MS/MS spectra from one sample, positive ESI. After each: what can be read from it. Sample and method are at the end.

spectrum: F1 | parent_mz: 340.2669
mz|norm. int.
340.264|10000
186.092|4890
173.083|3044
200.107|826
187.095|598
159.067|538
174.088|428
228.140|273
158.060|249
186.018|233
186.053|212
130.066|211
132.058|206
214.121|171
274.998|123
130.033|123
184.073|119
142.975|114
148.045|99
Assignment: Ion C23H34NO+, likely [M+H]+ of C23H33NO; structure open. Class: Quinolines and derivatives. Confidence 0.97. Elutes at 5.3 min.
Possible structures for C23H33NO [M+H]+ (probability): 1-methyl-2-[(Z)-tridec-7-enyl]quinolin-4-one, CCCCCC=CCCCCCCc1cc(=O)c2ccccc2n1C, p=30% | not listed, p=70%
Assigned peaks: 130.066: C9H8N+ | 158.060: C10H8NO+ | 186.092: C12H12NO+ | 200.107: C13H14NO+ | 228.140: C15H18NO+ | 340.264: precursor

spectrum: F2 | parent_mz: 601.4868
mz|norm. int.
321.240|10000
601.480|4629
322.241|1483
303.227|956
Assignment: Ion C36H66NaO5+, likely [M+Na]+ of C36H66O5; structure open. Confidence 0.73. Elutes at 5.7 min.
Possible structures for C36H66O5 [M+Na]+ (probability): CCCCCCC(O)CC=CCCCCCCCC(=O)OC(=O)CCCCCCCC=CCC(O)CCCCCC, p=7% | 12-[(12R)-12-hydroxyoctadec-9-enoyl]oxyoctadec-2-enoic acid, CCCCCCC(O)CC=CCCCCCCCC(=O)OC(CCCCCC)CCCCCCCCC=CC(=O)O, p=6% | not listed, p=87%
Assigned peaks: 303.227: C18H32NaO2+ | 601.480: precursor

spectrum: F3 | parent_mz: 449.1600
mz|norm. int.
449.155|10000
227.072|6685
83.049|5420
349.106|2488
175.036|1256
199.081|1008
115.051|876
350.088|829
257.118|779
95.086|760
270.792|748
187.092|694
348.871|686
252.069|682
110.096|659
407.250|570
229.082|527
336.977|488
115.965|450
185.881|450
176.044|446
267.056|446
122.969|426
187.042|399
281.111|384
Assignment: Ion C24H26NaO7+, likely [M+Na]+ of C24H26O7; structure open. Confidence 0.76. Elutes at 5.9 min.
Possible structures for C24H26O7 [M+Na]+ (probability): CC=C(C)C(=O)OC1c2c(ccc3ccc(=O)oc23)OC(C)(C)C1OC(=O)C(C)=CC, p=29% | Archangelicine, CC=C(C)C(=O)OC1c2c(ccc3ccc(=O)oc23)OC1C(C)(C)OC(=O)C(C)=CC, p=7% | Calipteryxin, CC=C(C)C(=O)OC1C(OC(=O)C=C(C)C)c2c(ccc3ccc(=O)oc23)OC1(C)C, p=7% | CC(C)=CC(=O)OC1c2c(ccc3ccc(=O)oc23)OC(C)(C)C1OC(=O)C=C(C)C, p=6% | HY-N12304, CC=C(C)C(=O)OC1c2cc3ccc(=O)oc3cc2OC(C)(C)C1OC(=O)C(C)=CC, p=5% | not listed, p=46%
Assigned peaks: 83.049: C5H7O+ | 95.086: C7H11+ | 122.969: C3NaO4+ | 175.036: C8H8NaO3+ | 187.092: C7H16NaO4+ | 199.081: C6H15O7+ | 227.072: C14H11O3+ | 229.082: C12H14NaO3+ | 449.155: precursor

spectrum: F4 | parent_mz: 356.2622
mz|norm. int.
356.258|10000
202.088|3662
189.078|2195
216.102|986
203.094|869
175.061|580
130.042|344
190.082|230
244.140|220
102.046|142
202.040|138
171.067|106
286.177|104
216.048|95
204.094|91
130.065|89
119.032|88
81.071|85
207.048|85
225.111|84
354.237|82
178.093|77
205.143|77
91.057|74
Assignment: Tentative composition C23H34NO2+. Confidence 0.54. Elutes at 4.6 min.
Assigned peaks: 202.088: C12H12NO2+ | 216.102: C13H14NO2+ | 356.258: precursor

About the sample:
Acquired on: Maxis II HD Bruker q-TOF
Preparation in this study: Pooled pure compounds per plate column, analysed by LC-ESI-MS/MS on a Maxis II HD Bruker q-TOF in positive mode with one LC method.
Run details: material: 4-[2-(3,5-dimethyl-2-oxocyclohexyl)-2-hydroxyethyl]piperidine-2,6-dione; run type: standard
Project: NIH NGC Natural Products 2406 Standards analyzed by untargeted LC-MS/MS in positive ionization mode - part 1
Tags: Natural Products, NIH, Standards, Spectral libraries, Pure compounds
